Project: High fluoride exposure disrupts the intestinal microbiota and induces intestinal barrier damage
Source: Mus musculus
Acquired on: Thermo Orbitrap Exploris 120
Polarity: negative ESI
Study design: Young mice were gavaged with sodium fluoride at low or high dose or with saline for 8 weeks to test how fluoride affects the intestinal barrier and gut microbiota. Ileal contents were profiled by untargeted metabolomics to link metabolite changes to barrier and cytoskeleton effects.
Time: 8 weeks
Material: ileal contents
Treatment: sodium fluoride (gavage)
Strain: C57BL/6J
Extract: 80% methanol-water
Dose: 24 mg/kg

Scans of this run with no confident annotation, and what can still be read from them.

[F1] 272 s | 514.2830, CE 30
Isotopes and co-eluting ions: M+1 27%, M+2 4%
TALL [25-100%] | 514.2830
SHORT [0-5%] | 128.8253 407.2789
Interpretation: Best ion formula, uncertain: C26H44NO7S-. This scan alone may not settle the call. Estimated probability 0.72.
Assigned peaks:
407.2789 = C24H39O5-
514.2830 = C26H44NO7S- (precursor)

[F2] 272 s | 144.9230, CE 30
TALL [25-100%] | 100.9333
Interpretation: Likely inorganic or metal-containing ion. This scan alone may not settle the call. Estimated probability 0.78.

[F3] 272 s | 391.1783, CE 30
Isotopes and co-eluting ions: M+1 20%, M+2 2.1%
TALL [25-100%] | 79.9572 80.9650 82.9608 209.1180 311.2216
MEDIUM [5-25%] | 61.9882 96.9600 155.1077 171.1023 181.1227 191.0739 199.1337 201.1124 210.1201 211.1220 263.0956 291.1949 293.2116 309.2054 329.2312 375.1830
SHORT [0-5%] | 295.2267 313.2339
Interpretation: Best ion formula, uncertain: C18H31O7S-. Another ion of the same compound would help confirm this. Estimated probability 0.86.
Assigned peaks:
80.9650 = HO3S-
96.9600 = HO4S-
155.1077 = C9H15O2-
171.1023 = C9H15O3-
181.1227 = C11H17O2-
191.0739 = C8H15O3S-
199.1337 = C11H19O3-
201.1124 = C10H17O4-
209.1180 = C12H17O3-
263.0956 = C11H19O5S-
291.1949 = C18H27O3-
293.2116 = C18H29O3-
295.2267 = C18H31O3-
311.2216 = C18H31O4-

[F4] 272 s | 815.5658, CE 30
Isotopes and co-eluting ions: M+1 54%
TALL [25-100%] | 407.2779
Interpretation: Composition C48H79O10-; not identified further.

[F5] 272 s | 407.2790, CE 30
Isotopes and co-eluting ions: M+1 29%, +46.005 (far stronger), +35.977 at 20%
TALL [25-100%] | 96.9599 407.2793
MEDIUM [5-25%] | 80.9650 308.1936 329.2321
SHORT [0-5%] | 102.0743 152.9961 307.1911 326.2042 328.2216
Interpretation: Composition C24H39O5-; not identified further. This scan alone may not settle the call.

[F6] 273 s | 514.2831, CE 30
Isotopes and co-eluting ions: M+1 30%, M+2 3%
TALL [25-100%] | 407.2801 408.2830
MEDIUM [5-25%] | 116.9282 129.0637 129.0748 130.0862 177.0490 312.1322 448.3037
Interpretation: Best ion formula, uncertain: C26H44NO7S-. This scan alone may not settle the call.

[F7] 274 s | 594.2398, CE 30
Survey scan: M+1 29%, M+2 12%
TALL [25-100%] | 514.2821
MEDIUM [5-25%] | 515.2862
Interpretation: Ion C26H44NO10S2-, likely [M-H]- of C26H45NO10S2; structure open. Class: Steroids and steroid derivatives. Estimated probability 0.89.
Candidates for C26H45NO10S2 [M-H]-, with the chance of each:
0.12 CC(CCC(=O)NCCS(=O)(=O)O)C1CCC2C3C(OS(=O)(=O)O)CC4CC(O)CCC4(C)C3CC(O)C12C
0.10 CC(CCC(=O)NCCS(=O)(=O)O)C1CCC2C3C(OS(=O)(=O)O)C(O)C4CC(O)CCC4(C)C3CCC12C
0.10 3-Sulfocholyltaurine, CC(CCC(=O)NCCS(=O)(=O)O)C1CCC2C3C(O)CC4CC(OS(=O)(=O)O)CCC4(C)C3CC(O)C12C
0.68 not listed
Assigned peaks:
514.2821 = C26H44NO7S-

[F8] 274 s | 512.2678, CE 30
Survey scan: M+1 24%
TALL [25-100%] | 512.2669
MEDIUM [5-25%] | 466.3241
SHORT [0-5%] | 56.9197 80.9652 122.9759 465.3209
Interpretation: Best ion formula, uncertain: C26H42NO7S-. May be an in-source fragment.

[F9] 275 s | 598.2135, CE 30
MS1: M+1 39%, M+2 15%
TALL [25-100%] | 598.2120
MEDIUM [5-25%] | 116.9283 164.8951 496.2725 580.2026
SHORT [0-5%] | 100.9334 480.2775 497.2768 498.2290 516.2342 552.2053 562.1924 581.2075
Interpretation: Precursor loses H2O to 580.2026, 2 H2O to 562.1924.

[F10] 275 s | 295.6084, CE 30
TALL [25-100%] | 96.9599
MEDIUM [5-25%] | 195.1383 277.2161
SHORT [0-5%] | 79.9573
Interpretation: Likely inorganic or metal-containing ion. Estimated probability 0.80.

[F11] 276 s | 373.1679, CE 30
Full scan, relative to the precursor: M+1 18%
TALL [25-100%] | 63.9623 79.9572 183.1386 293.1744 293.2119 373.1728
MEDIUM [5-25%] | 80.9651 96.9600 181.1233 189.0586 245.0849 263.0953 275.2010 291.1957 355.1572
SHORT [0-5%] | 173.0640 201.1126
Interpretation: Precursor loses H2O to 355.1572, SO3 to 293.2119. Candidate ion formulas, none certain: C18H29O6S-, score 0.89. The first would be C18H30O6S as [M-H]-. Under C18H29O6S-: fragments: 355.1572 C18H27O5S-, 293.2119 C18H29O3-, 293.1744 C17H25O4-, 291.1957 C18H27O3-, 275.2010 C18H27O2-, 263.0953 C11H19O5S-, 245.0849 C11H17O4S-, 201.1126 C10H17O4-, 189.0586 C8H13O3S-, 183.1386 C11H19O2-, 181.1233 C11H17O2-, 173.0640 C8H13O2S-, 96.9600 HO4S-, 80.9651 HO3S-.

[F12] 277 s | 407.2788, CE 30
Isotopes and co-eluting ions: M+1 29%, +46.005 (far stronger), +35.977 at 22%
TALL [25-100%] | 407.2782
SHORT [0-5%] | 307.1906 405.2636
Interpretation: Composition C24H39O5-; not identified further. May be an in-source fragment.

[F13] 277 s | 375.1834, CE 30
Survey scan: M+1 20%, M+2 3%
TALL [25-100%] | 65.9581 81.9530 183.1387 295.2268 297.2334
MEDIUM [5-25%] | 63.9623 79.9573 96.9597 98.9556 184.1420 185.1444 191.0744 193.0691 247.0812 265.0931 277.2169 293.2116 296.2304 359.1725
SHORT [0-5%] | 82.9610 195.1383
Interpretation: Best ion formula, uncertain: C18H31O6S-. Another ion of the same compound would help confirm this. Estimated probability 0.69.
Assigned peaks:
96.9597 = HO4S-
183.1387 = C11H19O2-
191.0744 = C8H15O3S-
193.0691 = C11H13OS-
195.1383 = C12H19O2-
277.2169 = C18H29O2-
293.2116 = C18H29O3-
295.2268 = C18H31O3-

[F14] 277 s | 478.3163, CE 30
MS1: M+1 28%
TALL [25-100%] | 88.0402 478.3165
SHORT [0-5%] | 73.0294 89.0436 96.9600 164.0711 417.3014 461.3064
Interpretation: [M-H]- of C27H45NO6; a weak lead is Ala-CA, CC(NC(=O)CCC(C)C1CCC2C3C(O)CC4CC(O)CCC4(C)C3CC(O)C12C)C(=O)O or something close to it. Class: Steroids and steroid derivatives. Estimated probability 0.64.
Assigned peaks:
73.0294 = C3H5O2-
88.0402 = C3H6NO2-
164.0711 = C9H10NO2-
478.3165 = C27H44NO6- (precursor)

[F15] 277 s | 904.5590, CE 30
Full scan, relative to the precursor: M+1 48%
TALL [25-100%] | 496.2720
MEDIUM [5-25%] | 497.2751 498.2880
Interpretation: Best ion formula, uncertain: C50H82NO11S-. Class: Steroids and steroid derivatives. Estimated probability 0.60.
Candidates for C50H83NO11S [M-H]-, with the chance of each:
0.18 CC(CCC(=O)OC1CCC2(C)C(C1)CC(O)C1C2CC(O)C2(C)C(C(C)CCC(=O)NCCS(=O)(=O)O)CCC12)C1CCC2C3C(O)CC4CC(O)CCC4(C)C3CC(O)C12C
0.06 CC(CCC(=O)NCCS(=O)(=O)OC1CCC2(C)C(C1)CC(O)C1C2CC(O)C2(C)C(C(C)CCC(=O)O)CCC12)C1CCC2C3C(O)CC4CC(O)CCC4(C)C3CC(O)C12C
0.76 not listed
Assigned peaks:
496.2720 = C26H42NO6S-
498.2880 = C26H44NO6S-

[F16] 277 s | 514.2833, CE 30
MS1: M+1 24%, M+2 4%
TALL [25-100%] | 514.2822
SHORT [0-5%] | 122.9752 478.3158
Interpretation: Best ion formula, uncertain: C26H44NO7S-. May be an in-source fragment.
